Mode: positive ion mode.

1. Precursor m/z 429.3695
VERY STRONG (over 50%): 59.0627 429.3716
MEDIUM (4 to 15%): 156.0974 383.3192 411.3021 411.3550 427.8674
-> Composition C24H49N2O4+; not identified further. This ion alone may not settle the call. Elutes at 3.4 min.

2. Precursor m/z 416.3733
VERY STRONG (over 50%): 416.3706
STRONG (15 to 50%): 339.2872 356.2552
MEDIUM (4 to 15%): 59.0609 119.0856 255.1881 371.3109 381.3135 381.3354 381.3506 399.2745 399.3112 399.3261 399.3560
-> Losses from the precursor: H2O + NH3 to 381.3354. Low-mass fragments fit 119.0856 C9H11+, 59.0609 C2H7N2+. Elutes at 3.4 min.

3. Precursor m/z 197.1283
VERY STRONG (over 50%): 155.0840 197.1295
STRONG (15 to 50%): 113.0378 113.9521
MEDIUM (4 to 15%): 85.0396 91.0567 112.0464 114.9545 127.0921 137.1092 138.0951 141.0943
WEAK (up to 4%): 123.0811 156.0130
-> Best ion formula, uncertain: C10H17N2O2+. A better scan would help confirm this. Elutes at 3.5 min.

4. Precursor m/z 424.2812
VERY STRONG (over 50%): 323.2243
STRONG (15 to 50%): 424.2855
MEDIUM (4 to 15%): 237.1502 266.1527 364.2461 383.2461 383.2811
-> Tentative formulas, best first: C20H43NO6P+, score 0.29. Elutes at 3.3 min.

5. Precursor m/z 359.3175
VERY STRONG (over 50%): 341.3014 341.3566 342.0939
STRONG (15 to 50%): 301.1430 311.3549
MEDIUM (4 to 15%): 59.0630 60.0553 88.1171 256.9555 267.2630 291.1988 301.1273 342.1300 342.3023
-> Best ion formula, uncertain: C21H43O4+. Elutes at 3.6 min.

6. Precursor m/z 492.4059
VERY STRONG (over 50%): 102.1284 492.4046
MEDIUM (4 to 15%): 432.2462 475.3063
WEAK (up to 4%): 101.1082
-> Best ion formula, uncertain: C30H54NO4+. A better scan would help confirm this. Elutes at 3.5 min.

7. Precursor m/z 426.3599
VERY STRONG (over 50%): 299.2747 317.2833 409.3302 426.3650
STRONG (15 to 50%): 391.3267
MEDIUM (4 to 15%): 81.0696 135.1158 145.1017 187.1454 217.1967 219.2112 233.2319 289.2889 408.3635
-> Tentative formulas, best first: C25H48NO4+, score 0.62. Assuming C25H48NO4+: assigned ions: 409.3302 C25H45O4+, 317.2833 C22H37O+, 299.2747 C22H35+, 289.2889 C21H37+, 219.2112 C16H27+, 217.1967 C16H25+, 145.1017 C11H13+, 81.0696 C6H9+. Elutes at 3.6 min.

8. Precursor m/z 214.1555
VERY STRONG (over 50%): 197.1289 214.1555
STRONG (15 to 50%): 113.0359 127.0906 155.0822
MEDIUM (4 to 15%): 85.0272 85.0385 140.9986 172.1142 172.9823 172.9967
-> Best ion formula, uncertain: C10H20N3O2+. This spectrum alone may not be enough to confirm it. Elutes at 3.5 min.
Assigned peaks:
- 155.0822 = C7H11N2O2+ (C3H9N lost)
- 197.1289 = C10H17N2O2+ (NH3 lost)
- 214.1555 = C10H20N3O2+ precursor

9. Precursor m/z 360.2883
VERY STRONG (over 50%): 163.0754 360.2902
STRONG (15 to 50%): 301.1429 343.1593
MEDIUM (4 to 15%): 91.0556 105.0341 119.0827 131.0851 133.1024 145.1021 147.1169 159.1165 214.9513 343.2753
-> Best ion formula, uncertain: C23H38NO2+. A better scan would help confirm this. Elutes at 3.8 min.
Assigned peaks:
- 105.0341 = C7H5O+
- 131.0851 = C10H11+
- 145.1021 = C11H13+
- 147.1169 = C11H15+
- 159.1165 = C12H15+
- 163.0754 = C10H11O2+
- 360.2902 = C23H38NO2+ precursor

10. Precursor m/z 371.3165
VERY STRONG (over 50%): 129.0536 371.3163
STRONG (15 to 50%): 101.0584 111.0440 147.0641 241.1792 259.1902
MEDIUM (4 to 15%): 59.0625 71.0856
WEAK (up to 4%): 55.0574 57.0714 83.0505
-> Composition C22H43O4+; not identified further. A better scan would help confirm this. Elutes at 3.4 min.

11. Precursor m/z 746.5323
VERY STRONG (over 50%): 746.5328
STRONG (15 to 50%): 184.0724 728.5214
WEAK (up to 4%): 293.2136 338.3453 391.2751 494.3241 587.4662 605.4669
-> Tentatively the lipid PC 32:2;O (C40H76NO9P, [M+H]+). Elutes at 4.0 min.
Assigned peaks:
- 184.0724 = C5H15NO4P+
- 587.4662 = C37H63O5+
- 728.5214 = C40H75NO8P+ (H2O lost)
- 746.5328 = C40H77NO9P+ precursor

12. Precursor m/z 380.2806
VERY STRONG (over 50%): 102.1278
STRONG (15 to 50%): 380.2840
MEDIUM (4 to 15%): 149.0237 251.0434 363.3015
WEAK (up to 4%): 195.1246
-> Tentative formulas, best first: C22H38NO4+, score 0.66. Assuming C22H38NO4+: peaks explained: 149.0237 C8H5O3+, 102.1278 C6H16N+. Elutes at 3.4 min.

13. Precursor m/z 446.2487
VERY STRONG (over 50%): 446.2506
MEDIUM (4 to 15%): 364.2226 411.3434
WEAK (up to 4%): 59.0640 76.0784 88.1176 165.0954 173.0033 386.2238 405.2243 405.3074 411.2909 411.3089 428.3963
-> Best ion formula, uncertain: C24H41KNO2S+. This ion alone may not settle the call. Elutes at 3.4 min.
Assigned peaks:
- 165.0954 = C7H17O2S+
- 173.0033 = C5H10KO2S+
- 405.2243 = C22H38KO2S+ (C2H3N lost)
- 446.2506 = C24H41KNO2S+ precursor

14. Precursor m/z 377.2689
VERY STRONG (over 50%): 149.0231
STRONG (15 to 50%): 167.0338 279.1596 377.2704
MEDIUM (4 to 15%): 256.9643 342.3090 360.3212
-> Likely formula C23H36O4 ([M+H]+, ion C23H37O4+). Class: Benzene and substituted derivatives. Elutes at 3.6 min.
Assigned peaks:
- 149.0231 = C8H5O3+
- 167.0338 = C8H7O4+
- 279.1596 = C16H23O4+ (C7H14 lost)
- 377.2704 = C23H37O4+ precursor
Structure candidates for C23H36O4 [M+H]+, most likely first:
- 0.21 2-O-heptan-2-yl 1-O-octyl benzene-1,2-dicarboxylate, CCCCCCCCOC(=O)c1ccccc1C(=O)OC(C)CCCCC
- 0.10 CCCCCCCCOC(=O)c1ccccc1C(=O)OC(C)CCC(C)C
- 0.05 CCCCCCCCOC(=O)c1ccccc1C(=O)OC(C(C)C)C(C)C
- 0.05 2-pentadecoxycarbonylbenzoic acid, CCCCCCCCCCCCCCCOC(=O)c1ccccc1C(=O)O
- 0.59 not listed

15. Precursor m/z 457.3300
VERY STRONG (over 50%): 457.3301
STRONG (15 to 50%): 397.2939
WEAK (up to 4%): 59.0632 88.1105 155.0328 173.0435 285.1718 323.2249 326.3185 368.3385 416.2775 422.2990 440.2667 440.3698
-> Composition C27H46NaO4+; not identified further. This ion alone may not settle the call. Elutes at 3.9 min.

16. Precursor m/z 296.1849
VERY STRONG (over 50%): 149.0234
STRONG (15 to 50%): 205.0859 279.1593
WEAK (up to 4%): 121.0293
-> [M+NH4]+ of C16H22O4; probably Dibutyl phthalate, CCCCOC(=O)c1ccccc1C(=O)OCCCC or a near isomer. Class: Benzene and substituted derivatives. Elutes at 3.5 min.
Assigned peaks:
- 149.0234 = C8H5O3+
- 279.1593 = C16H23O4+ (NH3 lost)
Structure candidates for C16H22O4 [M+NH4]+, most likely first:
- 0.45 Dibutyl phthalate, CCCCOC(=O)c1ccccc1C(=O)OCCCC
- 0.03 Diisobutyl phthalate, CC(C)COC(=O)c1ccccc1C(=O)OCC(C)C
- 0.52 not listed

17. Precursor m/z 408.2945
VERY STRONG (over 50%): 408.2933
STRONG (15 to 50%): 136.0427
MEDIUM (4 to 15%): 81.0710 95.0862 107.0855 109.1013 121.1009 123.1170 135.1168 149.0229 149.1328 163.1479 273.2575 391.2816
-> Likely formula C24H41NO2S ([M+H]+, ion C24H42NO2S+). Elutes at 3.3 min.
Assigned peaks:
- 81.0710 = C6H9+
- 95.0862 = C7H11+
- 107.0855 = C8H11+
- 109.1013 = C8H13+
- 121.1009 = C9H13+
- 123.1170 = C9H15+
- 135.1168 = C10H15+
- 136.0427 = C4H10NO2S+
- 149.1328 = C11H17+
- 163.1479 = C12H19+
- 273.2575 = C20H33+
- 408.2933 = C24H42NO2S+ precursor
Structure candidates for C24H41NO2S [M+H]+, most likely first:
- 0.48 COC(=O)C(CS)NCC=C(C)CCC=C(C)CCC=C(C)CCC=C(C)C
- 0.05 COC(=O)C(N)CSCC=C(C)CCC=C(C)CCC=C(C)CCC=C(C)C
- 0.04 COC(=O)C(N)CSC(C=C(C)CCC=C(C)C)CC=C(C)CCC=C(C)C
- 0.43 not listed

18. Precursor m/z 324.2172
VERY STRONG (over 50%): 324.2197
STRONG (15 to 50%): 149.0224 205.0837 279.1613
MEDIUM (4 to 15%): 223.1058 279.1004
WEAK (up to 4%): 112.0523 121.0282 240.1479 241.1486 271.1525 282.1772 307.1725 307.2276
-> Best ion formula, uncertain: C18H30NO4+. This spectrum alone may not be enough to confirm it. Elutes at 3.4 min.

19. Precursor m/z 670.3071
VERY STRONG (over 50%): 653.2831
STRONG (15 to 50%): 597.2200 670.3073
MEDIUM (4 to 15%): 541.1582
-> Losses from the precursor: NH3 to 653.2831. Tentative formulas, best first: C32H48NO14+, score 0.63. If right, neutral C32H44O14, [M+NH4]+. Assuming C32H48NO14+: fragment formulas: 653.2831 C32H45O14+, 597.2200 C28H37O14+, 541.1582 C24H29O14+. Elutes at 3.7 min.

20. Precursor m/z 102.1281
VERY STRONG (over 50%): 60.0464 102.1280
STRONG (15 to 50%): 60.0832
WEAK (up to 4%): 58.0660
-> Best ion formula, uncertain: C6H16N+. Elutes at 3.6 min.

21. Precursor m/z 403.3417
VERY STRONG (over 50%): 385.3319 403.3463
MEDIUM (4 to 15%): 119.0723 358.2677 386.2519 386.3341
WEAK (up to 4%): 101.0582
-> Losses from the precursor: H2O to 385.3319. Tentative formulas, best first: C23H47O5+, score 0.82; C24H43N4O+, score 0.15. If right, neutral C23H46O5, [M+H]+. Elutes at 3.5 min.

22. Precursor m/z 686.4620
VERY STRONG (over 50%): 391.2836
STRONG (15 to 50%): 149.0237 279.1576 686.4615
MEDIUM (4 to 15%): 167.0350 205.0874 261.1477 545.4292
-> Best ion formula, uncertain: C40H64NO8+. This ion alone may not settle the call. Elutes at 3.5 min.
Assigned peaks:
- 149.0237 = C8H5O3+
- 167.0350 = C8H7O4+
- 205.0874 = C12H13O3+
- 261.1477 = C16H21O3+
- 279.1576 = C16H23O4+
- 391.2836 = C24H39O4+
- 686.4615 = C40H64NO8+ precursor

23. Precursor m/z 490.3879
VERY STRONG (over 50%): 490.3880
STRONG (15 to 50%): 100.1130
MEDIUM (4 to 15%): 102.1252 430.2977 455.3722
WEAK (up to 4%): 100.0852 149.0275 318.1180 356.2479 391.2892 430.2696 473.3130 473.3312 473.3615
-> Likely formula C30H51NO4 ([M+H]+, ion C30H52NO4+). A better scan would help confirm this. Elutes at 3.8 min.
Assigned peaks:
- 100.1130 = C6H14N+
- 473.3615 = C30H49O4+ (NH3 lost)
- 490.3880 = C30H52NO4+ precursor

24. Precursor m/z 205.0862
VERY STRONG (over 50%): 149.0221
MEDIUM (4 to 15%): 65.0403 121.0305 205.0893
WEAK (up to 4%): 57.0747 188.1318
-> Best ion formula, uncertain: C12H13O3+. A better scan would help confirm this. Elutes at 3.4 min.

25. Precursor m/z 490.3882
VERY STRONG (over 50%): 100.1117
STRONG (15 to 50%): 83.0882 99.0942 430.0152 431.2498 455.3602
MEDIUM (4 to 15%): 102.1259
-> Best ion formula, uncertain: C30H52NO4+. Elutes at 3.5 min.

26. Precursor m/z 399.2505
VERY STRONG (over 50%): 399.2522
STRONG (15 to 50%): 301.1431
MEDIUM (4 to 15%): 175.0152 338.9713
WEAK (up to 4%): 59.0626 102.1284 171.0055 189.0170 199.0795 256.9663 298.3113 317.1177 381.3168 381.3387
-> Likely formula C23H36O4 ([M+Na]+, ion C23H36NaO4+). Elutes at 3.6 min.
Assigned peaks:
- 189.0170 = C8H6NaO4+
- 301.1431 = C16H22NaO4+ (C7H14 lost)
- 399.2522 = C23H36NaO4+ precursor
Structure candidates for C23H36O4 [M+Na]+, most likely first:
- 0.06 1-O-heptyl 2-O-octyl benzene-1,2-dicarboxylate, CCCCCCCCOC(=O)c1ccccc1C(=O)OCCCCCCC (in silico)
- 0.06 CCCCCCCCOC(=O)c1ccccc1C(=O)OC(C(C)C)C(C)C
- 0.04 2-O-heptan-2-yl 1-O-octyl benzene-1,2-dicarboxylate, CCCCCCCCOC(=O)c1ccccc1C(=O)OC(C)CCCCC
- 0.84 not listed

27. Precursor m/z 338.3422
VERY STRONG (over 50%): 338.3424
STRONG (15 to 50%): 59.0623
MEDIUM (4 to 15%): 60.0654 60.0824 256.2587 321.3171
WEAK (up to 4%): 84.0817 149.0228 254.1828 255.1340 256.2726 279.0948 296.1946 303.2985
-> Best ion formula, uncertain: C22H44NO+. Elutes at 3.8 min.

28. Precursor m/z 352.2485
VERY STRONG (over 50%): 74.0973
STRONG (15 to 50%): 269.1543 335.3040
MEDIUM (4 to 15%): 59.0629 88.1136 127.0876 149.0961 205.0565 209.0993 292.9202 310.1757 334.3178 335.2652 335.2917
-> Low-mass fragments fit 127.0876 C6H11N2O+, 74.0973 C4H12N+. Elutes at 3.5 min.

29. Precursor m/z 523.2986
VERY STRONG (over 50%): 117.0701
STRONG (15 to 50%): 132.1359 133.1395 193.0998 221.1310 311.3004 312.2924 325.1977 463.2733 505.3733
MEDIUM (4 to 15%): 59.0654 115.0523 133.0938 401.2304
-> Low-mass fragments fit 117.0701 C9H9+. Elutes at 3.8 min.

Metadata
Organism or sample type: Homo sapiens
Sample metadata: genotype: PNPLA3 knockdown (shRNA); dose: 200 µM oleate for 24 h; material: HuH-7_Lok liver cell line cells; strain: HuH-7_Lok; treatment: BSA-oleate; medium: delipidated serum DMEM
Project: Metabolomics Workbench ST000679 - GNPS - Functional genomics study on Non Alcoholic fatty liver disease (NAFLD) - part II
Tags: Metabolomics Workbench, ST000679, MS analysis
